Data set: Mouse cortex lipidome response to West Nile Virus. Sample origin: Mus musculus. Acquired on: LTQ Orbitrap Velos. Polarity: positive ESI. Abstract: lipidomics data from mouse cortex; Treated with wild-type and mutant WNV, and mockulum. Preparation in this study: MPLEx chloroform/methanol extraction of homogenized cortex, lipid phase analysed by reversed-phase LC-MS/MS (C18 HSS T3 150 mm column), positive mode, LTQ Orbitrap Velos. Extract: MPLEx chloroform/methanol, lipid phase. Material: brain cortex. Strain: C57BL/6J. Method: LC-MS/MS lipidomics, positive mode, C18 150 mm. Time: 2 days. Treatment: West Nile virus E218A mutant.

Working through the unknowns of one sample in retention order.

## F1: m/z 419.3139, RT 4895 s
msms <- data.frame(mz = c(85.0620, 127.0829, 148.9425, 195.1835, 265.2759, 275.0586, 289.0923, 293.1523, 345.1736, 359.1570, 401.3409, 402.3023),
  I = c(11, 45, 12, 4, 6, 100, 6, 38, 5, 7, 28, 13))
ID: The ion is C26H43O4+. This scan alone may not settle the call. Much of the strong signal is not assigned to this ion.

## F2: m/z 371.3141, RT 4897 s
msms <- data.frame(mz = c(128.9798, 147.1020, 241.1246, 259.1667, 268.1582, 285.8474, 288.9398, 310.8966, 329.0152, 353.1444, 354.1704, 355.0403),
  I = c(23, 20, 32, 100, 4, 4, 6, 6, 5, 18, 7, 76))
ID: Tentative composition C22H43O4+. Much of the strong signal is not assigned to this ion.

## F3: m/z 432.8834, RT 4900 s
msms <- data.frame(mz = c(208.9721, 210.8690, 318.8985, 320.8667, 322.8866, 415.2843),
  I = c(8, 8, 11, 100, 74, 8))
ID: Likely inorganic or metal-containing ion. This scan alone may not settle the call. (p = 0.77)

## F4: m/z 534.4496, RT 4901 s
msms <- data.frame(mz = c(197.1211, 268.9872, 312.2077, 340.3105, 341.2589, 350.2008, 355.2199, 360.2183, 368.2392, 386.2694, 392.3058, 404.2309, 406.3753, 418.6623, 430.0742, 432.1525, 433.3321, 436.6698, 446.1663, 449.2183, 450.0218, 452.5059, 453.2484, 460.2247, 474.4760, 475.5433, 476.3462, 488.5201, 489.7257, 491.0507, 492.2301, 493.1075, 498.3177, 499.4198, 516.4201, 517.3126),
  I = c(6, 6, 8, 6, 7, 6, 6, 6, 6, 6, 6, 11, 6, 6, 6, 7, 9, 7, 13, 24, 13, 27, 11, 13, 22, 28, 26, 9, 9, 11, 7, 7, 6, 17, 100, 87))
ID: Tentative composition C33H60NO4+. This scan alone may not settle the call.

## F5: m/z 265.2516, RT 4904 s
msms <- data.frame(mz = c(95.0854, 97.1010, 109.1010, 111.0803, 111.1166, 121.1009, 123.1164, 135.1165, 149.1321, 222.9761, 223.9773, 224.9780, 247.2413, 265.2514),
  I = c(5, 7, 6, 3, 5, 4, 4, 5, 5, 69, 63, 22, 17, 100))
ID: The ion is C18H33O+.

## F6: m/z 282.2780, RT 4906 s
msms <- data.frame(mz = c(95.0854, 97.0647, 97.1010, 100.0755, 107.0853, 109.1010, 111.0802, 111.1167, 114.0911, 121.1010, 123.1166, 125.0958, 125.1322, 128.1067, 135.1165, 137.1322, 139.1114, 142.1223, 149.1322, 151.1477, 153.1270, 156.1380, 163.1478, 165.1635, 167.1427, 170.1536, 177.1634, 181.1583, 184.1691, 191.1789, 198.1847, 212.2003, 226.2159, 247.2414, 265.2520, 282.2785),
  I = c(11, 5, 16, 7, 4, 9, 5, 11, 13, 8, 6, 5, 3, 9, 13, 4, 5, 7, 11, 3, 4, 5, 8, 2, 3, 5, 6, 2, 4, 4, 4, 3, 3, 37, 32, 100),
  ann = c("C7H11+", "C6H9O+", "C7H13+", "C5H10NO+", "C8H11+", "C8H13+", "C7H11O+", "C8H15+", "C6H12NO+", "C9H13+", "C9H15+", "C8H13O+", "C9H17+", "C7H14NO+", "C10H15+", "C10H17+", "C9H15O+", "C8H16NO+", "C11H17+", "C11H19+", "C10H17O+", "C9H18NO+", NA, "C12H21+", "C11H19O+", "C10H20NO+", NA, "C12H21O+", "C11H22NO+ loss of C7H14", NA, "C12H24NO+ loss of C6H12", "C13H26NO+ loss of C5H10", "C14H28NO+ loss of C4H8", "C18H31+ loss of H2O + NH3", "C18H33O+ loss of NH3", "C18H36NO+ (precursor)"))
ID: A weak lead: FA 18:1 amide, C18H35NO, [M+H]+. (p = 0.50)

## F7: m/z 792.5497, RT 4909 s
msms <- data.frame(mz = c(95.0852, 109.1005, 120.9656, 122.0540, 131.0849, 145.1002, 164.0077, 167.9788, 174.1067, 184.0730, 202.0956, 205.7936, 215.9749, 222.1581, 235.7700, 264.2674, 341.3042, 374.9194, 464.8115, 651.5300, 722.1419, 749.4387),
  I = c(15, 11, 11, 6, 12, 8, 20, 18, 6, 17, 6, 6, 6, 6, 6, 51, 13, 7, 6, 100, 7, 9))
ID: The ion is C45H79NO8P+.

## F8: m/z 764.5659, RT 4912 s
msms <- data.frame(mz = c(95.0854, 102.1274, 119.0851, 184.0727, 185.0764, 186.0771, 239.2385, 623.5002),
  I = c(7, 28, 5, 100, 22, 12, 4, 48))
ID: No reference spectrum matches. Formula: undetermined. Small ions: 102.1274 C6H16N+, 95.0854 C7H11+.

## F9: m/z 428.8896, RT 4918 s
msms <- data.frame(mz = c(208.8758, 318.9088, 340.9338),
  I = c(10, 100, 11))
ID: The ion is C9H16Cl6O4P+. This scan alone may not settle the call. Much of the strong signal is not assigned to this ion.

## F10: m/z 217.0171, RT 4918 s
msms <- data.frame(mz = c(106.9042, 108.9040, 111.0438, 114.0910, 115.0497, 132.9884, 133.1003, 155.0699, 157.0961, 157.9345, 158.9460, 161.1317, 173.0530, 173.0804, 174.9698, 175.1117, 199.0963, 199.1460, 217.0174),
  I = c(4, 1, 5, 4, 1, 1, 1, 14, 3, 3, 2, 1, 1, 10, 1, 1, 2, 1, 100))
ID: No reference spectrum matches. Formula: undetermined. Small ions: 111.0438 C6H7O2+.

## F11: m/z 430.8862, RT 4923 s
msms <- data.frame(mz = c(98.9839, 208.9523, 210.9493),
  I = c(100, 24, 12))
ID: Likely inorganic or metal-containing ion. (p = 0.80)

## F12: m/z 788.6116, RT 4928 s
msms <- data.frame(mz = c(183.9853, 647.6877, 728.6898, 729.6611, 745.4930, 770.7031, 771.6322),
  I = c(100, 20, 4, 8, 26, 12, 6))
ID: Tentative composition C44H87NO8P+. This scan alone may not settle the call.

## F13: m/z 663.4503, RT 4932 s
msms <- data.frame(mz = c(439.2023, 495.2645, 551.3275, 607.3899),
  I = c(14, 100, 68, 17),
  ann = c("C26H32O4P+", "C30H40O4P+", "C34H48O4P+", "C38H56O4P+ loss of C4H8"))
ID: [M+H]+ of C42H63O4P, probably Tris(2,4-di-tert-butylphenyl)phosphate, CC(C)(C)c1ccc(OP(=O)(Oc2ccc(C(C)(C)C)cc2C(C)(C)C)Oc2ccc(C(C)(C)C)cc2C(C)(C)C)c(C(C)(C)C)c1. Likely class: Organic phosphoric acids and derivatives. (p = 0.80).
Ranked candidates for C42H63O4P [M+H]+: 80% Tris(2,4-di-tert-butylphenyl)phosphate, CC(C)(C)c1ccc(OP(=O)(Oc2ccc(C(C)(C)C)cc2C(C)(C)C)Oc2ccc(C(C)(C)C)cc2C(C)(C)C)c(C(C)(C)C)c1; 4% tris(3,5-ditert-butylphenyl) phosphate, CC(C)(C)c1cc(OP(=O)(Oc2cc(C(C)(C)C)cc(C(C)(C)C)c2)Oc2cc(C(C)(C)C)cc(C(C)(C)C)c2)cc(C(C)(C)C)c1; 16% none of these

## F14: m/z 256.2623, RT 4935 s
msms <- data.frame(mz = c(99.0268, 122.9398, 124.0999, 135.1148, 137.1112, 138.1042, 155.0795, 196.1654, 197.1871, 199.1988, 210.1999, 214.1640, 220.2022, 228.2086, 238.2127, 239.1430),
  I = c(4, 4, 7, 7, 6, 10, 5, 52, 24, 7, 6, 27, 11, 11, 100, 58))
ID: Tentative composition C16H34NO+. This scan alone may not settle the call. Much of the strong signal is not assigned to this ion.

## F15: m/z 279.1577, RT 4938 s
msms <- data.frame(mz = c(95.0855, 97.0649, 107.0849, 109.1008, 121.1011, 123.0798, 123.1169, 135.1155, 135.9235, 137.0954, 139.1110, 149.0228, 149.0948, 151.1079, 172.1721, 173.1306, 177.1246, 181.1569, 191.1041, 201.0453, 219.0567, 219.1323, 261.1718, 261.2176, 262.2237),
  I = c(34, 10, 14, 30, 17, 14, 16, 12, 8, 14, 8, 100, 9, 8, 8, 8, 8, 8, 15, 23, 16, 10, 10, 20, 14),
  ann = c("C7H11+", "C6H9O+", "C8H11+", "C8H13+", "C9H13+", "C8H11O+", "C9H15+", "C10H15+", NA, "C9H13O+", "C9H15O+", "C8H5O3+", "C10H13O+", NA, NA, NA, NA, NA, NA, NA, NA, NA, NA, NA, NA))
ID: Likely formula C16H22O4 ([M+H]+, ion C16H23O4+). Likely class: Benzene and substituted derivatives. (p = 0.96).
Ranked candidates for C16H22O4 [M+H]+: 30% Dibutyl phthalate, CCCCOC(=O)c1ccccc1C(=O)OCCCC; 7% Diisobutyl phthalate, CC(C)COC(=O)c1ccccc1C(=O)OCC(C)C; 63% none of these
